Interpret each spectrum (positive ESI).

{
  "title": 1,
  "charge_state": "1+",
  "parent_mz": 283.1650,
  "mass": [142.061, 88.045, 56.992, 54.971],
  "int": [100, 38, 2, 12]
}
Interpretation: Ion formula probably C14H23N2O4+. A better scan would help confirm this. Estimated probability 0.78. Retention 59.1 min.
Possible structures for C7H11NO2 [2M+H]+ (probability): 1-morpholin-4-ylprop-2-en-1-one, C=CC(=O)N1CCOCC1 (0.30); none of these (0.70)

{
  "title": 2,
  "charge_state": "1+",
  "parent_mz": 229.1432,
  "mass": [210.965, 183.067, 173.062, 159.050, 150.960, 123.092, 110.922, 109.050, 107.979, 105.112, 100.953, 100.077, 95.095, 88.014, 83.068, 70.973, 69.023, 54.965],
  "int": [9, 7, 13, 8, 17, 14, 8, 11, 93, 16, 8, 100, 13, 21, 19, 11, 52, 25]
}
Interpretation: Ion formula probably C12H21O4+. A better scan would help confirm this. Some main peaks are unassigned, so the spectrum may be mixed. Retention 59.1 min.

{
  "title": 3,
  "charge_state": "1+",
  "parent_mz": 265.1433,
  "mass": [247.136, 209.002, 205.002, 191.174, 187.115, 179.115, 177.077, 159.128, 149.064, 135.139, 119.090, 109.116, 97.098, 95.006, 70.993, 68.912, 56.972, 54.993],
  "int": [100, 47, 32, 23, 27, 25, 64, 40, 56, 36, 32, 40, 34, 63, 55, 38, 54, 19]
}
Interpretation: Ion formula probably C15H21O4+. Some main peaks are unassigned, so the spectrum may be mixed. Retention 59.1 min.

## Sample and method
Organism: Homo sapiens
MS platform: Orbitrap Eclipse
Method: MS/MS in quadrupole linear ion trap
Material: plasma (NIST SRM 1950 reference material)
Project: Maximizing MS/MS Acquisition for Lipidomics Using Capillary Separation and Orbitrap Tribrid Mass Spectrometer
Keywords: lipidomics, nanoLC, tribrid instrument
